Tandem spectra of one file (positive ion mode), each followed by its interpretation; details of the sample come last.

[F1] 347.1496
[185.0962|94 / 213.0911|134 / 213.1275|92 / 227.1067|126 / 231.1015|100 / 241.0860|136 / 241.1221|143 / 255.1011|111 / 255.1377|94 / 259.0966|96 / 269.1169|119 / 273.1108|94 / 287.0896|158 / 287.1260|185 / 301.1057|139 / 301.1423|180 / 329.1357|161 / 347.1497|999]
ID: C19H23O6+; most likely C19H22O6 as [M+H]+. No structure assigned. Confidence 0.85. tR 7.3 min.
Annotated peaks: 185.0962 C13H13O+; 213.0911 C14H13O2+; 213.1275 C15H17O+; 227.1067 C15H15O2+; 231.1015 C14H15O3+; 241.0860 C15H13O3+; 259.0966 C15H15O4+ (loss of C4H8O2); 347.1497 C19H23O6+ (precursor)

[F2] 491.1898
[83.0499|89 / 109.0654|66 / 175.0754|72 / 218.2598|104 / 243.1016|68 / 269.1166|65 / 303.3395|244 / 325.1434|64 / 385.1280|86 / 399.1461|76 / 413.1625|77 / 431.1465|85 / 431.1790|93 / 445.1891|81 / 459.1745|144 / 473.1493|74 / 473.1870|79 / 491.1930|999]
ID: Small ions: 109.0654 C7H9O+, 83.0499 C5H7O+. No formula scored well. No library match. tR 7.5 min.

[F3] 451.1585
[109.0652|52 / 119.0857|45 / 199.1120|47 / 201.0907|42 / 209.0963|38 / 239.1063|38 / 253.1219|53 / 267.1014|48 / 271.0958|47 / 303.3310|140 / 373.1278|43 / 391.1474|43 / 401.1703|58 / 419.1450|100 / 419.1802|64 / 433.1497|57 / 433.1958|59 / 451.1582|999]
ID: Precursor loses H2O to 433.1497, C6H12O6 to 271.0958. Small ions: 119.0857 C9H11+, 109.0652 C7H9O+. No formula scored well. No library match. tR 7.3 min.

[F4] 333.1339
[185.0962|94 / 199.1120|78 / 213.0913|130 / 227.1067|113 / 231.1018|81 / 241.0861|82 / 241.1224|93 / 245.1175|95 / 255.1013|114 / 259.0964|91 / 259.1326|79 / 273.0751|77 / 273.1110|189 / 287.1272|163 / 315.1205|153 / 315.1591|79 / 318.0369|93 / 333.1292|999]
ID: No formula scored well. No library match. tR 7.4 min.

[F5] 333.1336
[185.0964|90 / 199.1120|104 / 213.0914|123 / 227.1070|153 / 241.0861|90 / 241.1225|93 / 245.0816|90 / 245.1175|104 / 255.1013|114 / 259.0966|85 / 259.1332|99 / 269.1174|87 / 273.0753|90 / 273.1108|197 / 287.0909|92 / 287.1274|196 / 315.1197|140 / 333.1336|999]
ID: Composition C18H21O6+; not identified further. Confidence 0.99. tR 7.3 min.
Annotated peaks: 185.0964 C13H13O+; 199.1120 C14H15O+; 213.0914 C14H13O2+; 227.1070 C15H15O2+; 241.0861 C15H13O3+ (loss of C3H8O3); 241.1225 C16H17O2+ (loss of C2H4O4); 245.0816 C14H13O4+ (loss of C4H8O2); 245.1175 C15H17O3+ (loss of C3H4O3); 259.0966 C15H15O4+ (loss of C3H6O2); 259.1332 C16H19O3+ (loss of C2H2O3); 269.1174 C17H17O3+ (loss of CH2O2 + H2O); 333.1336 C18H21O6+ (precursor)

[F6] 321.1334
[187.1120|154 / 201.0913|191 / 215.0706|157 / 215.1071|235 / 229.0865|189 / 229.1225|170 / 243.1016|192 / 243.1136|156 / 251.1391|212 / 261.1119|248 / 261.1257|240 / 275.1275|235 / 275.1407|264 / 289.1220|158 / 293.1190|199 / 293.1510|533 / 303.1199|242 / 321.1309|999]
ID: Composition C17H21O6+; not identified further. tR 7.3 min.

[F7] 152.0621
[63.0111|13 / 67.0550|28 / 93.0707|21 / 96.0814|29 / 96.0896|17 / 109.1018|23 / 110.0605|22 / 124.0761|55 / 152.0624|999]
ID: No formula scored well. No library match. tR 7.5 min.

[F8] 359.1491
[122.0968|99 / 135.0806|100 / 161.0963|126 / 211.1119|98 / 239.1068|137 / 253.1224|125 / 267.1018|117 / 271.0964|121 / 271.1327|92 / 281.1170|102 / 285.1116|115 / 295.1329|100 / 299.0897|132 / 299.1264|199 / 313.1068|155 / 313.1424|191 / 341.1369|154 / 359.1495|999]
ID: Composition C20H23O6+; not identified further. Confidence 1.00. tR 7.2 min.
Annotated peaks: 135.0806 C9H11O+; 161.0963 C11H13O+; 211.1119 C15H15O+; 239.1068 C16H15O2+; 253.1224 C17H17O2+; 267.1018 C17H15O3+ (loss of C3H8O3); 271.0964 C16H15O4+ (loss of C4H8O2); 295.1329 C19H19O3+ (loss of CH2O2 + H2O); 359.1495 C20H23O6+ (precursor)

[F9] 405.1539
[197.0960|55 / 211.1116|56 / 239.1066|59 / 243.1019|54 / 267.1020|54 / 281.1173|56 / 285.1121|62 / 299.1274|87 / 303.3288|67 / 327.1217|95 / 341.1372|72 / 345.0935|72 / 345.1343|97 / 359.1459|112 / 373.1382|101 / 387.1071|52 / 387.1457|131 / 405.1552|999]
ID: Ion formula probably C21H25O8+. This scan alone may not settle the call. Confidence 0.83. tR 7.3 min.
Annotated peaks: 197.0960 C14H13O+; 211.1116 C15H15O+; 239.1066 C16H15O2+; 243.1019 C15H15O3+; 267.1020 C17H15O3+; 281.1173 C18H17O3+; 285.1121 C17H17O4+; 345.1343 C19H21O6+ (loss of C2H4O2); 387.1457 C21H23O7+ (loss of H2O); 405.1552 C21H25O8+ (precursor)

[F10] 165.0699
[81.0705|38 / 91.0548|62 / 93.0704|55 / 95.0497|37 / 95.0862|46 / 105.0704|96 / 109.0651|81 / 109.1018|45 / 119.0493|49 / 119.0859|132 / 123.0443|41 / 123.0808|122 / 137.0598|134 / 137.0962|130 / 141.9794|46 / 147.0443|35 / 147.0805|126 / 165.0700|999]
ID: Small ions: 91.0548 C7H7+. No formula scored well. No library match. tR 7.2 min.

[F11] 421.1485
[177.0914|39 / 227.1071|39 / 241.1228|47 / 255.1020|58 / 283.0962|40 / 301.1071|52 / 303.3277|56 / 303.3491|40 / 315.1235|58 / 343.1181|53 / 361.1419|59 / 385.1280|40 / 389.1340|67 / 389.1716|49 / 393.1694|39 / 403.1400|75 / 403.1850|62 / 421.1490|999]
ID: Ion formula probably C21H25O9+. This scan alone may not settle the call. Confidence 0.68. tR 7.2 min.
Annotated peaks: 177.0914 C11H13O2+; 227.1071 C15H15O2+; 241.1228 C16H17O2+; 255.1020 C16H15O3+; 301.1071 C17H17O5+; 315.1235 C18H19O5+; 343.1181 C19H19O6+ (loss of C2H6O3); 403.1400 C21H23O8+ (loss of H2O); 421.1490 C21H25O9+ (precursor)

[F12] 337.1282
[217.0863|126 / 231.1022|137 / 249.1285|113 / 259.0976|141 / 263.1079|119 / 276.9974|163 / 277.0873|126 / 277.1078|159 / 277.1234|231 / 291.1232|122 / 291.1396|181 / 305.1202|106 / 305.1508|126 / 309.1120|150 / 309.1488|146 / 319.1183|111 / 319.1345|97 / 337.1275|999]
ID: Ion formula probably C17H21O7+. The call may need more than this one scan. tR 7.5 min.

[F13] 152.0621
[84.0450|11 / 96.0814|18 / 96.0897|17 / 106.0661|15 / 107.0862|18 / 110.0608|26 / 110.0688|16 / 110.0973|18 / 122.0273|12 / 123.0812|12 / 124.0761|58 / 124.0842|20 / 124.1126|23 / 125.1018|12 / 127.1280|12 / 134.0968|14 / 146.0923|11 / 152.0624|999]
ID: No formula scored well. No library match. tR 7.3 min.

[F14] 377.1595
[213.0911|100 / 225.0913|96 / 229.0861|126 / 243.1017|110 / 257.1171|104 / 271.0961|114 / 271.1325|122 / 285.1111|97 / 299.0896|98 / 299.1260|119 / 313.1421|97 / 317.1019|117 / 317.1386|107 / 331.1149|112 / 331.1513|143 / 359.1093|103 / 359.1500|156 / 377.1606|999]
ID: Composition C20H25O7+; not identified further. tR 7.4 min.

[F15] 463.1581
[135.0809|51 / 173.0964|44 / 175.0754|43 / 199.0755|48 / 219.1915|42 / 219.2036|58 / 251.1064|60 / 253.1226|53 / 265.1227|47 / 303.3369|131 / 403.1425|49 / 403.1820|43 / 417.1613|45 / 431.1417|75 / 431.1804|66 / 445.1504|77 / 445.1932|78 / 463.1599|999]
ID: Ion formula probably C21H28NaO10+. Confidence 0.87. tR 7.2 min.
Annotated peaks: 135.0809 C9H11O+; 173.0964 C12H13O+; 175.0754 C11H11O2+; 199.0755 C13H11O2+; 253.1226 C17H17O2+; 265.1227 C18H17O2+; 445.1504 C21H26NaO9+ (loss of H2O); 463.1599 C21H28NaO10+ (precursor)

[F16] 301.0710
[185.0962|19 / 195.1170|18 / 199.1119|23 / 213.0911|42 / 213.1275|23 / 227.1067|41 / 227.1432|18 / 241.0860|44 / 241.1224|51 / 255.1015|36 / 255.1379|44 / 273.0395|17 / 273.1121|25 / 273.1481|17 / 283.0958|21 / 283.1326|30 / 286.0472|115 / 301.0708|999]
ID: Composition C16H13O6+; not identified further. tR 7.3 min.

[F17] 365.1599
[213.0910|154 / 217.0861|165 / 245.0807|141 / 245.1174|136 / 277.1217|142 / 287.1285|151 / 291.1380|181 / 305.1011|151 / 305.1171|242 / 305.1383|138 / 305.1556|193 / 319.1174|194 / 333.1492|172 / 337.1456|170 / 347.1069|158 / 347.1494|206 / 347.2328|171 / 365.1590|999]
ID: Composition C19H25O7+; not identified further. tR 7.4 min.

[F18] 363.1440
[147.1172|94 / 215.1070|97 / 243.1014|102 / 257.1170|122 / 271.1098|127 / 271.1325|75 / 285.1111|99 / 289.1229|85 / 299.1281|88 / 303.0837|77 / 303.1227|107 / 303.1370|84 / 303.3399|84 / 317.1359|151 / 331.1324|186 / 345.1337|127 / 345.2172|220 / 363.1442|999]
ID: Composition C19H23O7+; not identified further. Confidence 0.96. tR 7.3 min.
Annotated peaks: 147.1172 C11H15+; 215.1070 C14H15O2+; 299.1281 C18H19O4+ (loss of CH2O2 + H2O); 303.1227 C17H19O5+ (loss of C2H4O2); 345.1337 C19H21O6+ (loss of H2O); 363.1442 C19H23O7+ (precursor)

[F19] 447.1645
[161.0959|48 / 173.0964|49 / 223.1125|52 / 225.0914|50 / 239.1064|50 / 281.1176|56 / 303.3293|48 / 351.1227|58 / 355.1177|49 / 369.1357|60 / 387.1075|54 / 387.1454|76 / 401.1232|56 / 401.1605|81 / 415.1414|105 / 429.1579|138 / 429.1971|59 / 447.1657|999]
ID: C23H27O9+; most likely C23H26O9 as [M+H]+. No structure assigned. Confidence 0.83. tR 7.5 min.
Annotated peaks: 161.0959 C11H13O+; 173.0964 C12H13O+; 223.1125 C16H15O+; 225.0914 C15H13O2+; 281.1176 C18H17O3+; 351.1227 C21H19O5+ (loss of C2H8O4); 355.1177 C20H19O6+ (loss of C3H8O3); 369.1357 C21H21O6+ (loss of C2H6O3); 387.1075 C20H19O8+ (loss of C3H8O); 387.1454 C21H23O7+ (loss of C2H4O2); 401.1232 C21H21O8+ (loss of C2H6O); 401.1605 C22H25O7+ (loss of CH2O2); 415.1414 C22H23O8+ (loss of CH4O); 447.1657 C23H27O9+ (precursor)

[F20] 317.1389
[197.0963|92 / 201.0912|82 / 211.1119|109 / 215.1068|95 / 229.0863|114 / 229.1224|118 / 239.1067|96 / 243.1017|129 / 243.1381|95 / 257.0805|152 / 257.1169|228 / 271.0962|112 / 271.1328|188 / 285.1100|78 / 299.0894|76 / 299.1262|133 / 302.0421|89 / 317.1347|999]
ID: Precursor loses C2H2O3 to 243.1381. No formula scored well. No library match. tR 7.4 min.

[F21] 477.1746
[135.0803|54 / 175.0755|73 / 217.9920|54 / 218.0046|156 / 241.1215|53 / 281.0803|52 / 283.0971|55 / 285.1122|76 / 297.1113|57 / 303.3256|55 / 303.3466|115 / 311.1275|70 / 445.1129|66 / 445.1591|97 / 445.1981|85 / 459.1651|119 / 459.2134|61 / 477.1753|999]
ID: Ion formula probably C22H30NaO10+. This scan alone may not settle the call. Confidence 0.69. tR 7.5 min.
Annotated peaks: 135.0803 C9H11O+; 175.0755 C11H11O2+; 241.1215 C14H18NaO2+; 281.0803 C15H14NaO4+; 285.1122 C17H17O4+; 297.1113 C16H18NaO4+; 311.1275 C17H20NaO4+; 459.1651 C22H28NaO9+ (loss of H2O); 477.1753 C22H30NaO10+ (precursor)

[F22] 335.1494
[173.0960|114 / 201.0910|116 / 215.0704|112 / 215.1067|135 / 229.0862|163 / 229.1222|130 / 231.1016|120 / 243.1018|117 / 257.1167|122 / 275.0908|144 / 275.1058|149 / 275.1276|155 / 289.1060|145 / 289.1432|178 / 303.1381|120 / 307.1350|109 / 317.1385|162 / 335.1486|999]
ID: Composition C18H23O6+; not identified further. Confidence 0.99. tR 7.4 min.
Annotated peaks: 173.0960 C12H13O+; 201.0910 C13H13O2+; 215.0704 C13H11O3+; 215.1067 C14H15O2+; 229.0862 C14H13O3+; 229.1222 C15H17O2+; 231.1016 C14H15O3+; 243.1018 C15H15O3+ (loss of C3H8O3); 317.1385 C18H21O5+ (loss of H2O); 335.1486 C18H23O6+ (precursor)

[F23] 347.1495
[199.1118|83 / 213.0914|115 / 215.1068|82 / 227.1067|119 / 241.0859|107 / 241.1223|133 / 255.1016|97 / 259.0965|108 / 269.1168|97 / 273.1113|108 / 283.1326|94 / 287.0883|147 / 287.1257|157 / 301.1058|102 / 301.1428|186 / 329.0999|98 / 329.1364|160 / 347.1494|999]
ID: Composition C19H23O6+; not identified further. Confidence 0.91. tR 7.5 min.
Annotated peaks: 199.1118 C14H15O+; 213.0914 C14H13O2+; 215.1068 C14H15O2+; 227.1067 C15H15O2+; 241.0859 C15H13O3+; 241.1223 C16H17O2+; 255.1016 C16H15O3+ (loss of C3H8O3); 259.0965 C15H15O4+ (loss of C4H8O2); 347.1494 C19H23O6+ (precursor)

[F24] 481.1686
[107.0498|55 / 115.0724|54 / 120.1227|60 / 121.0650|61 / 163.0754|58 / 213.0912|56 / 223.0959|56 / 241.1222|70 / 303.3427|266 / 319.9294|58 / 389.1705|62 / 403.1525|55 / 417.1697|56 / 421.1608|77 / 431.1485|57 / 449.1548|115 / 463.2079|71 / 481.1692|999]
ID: Ion formula probably C21H30NaO11+. This ion alone may not settle the call. tR 7.3 min.

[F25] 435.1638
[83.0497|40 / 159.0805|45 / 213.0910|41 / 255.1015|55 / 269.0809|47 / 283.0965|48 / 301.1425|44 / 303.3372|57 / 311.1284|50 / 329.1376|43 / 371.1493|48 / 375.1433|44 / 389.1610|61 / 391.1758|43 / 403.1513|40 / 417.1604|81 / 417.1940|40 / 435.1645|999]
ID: Ion formula probably C22H27O9+. This scan alone may not settle the call. Confidence 0.75. tR 7.4 min.
Annotated peaks: 83.0497 C5H7O+; 159.0805 C11H11O+; 213.0910 C14H13O2+; 255.1015 C16H15O3+; 269.0809 C16H13O4+; 283.0965 C17H15O4+; 311.1284 C19H19O4+; 371.1493 C21H23O6+ (loss of CH2O2 + H2O); 389.1610 C21H25O7+ (loss of CH2O2); 391.1758 C21H27O7+ (loss of CO2); 435.1645 C22H27O9+ (precursor)

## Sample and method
Listed for the study as a whole: Synechococcus, environmental samples
Acquired on: Orbitrap QExactive HF
Preparation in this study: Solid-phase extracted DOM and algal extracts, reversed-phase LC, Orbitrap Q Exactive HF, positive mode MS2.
Material: marine DOM
Project: DOM Interlab-LCMS 2021 - lab15
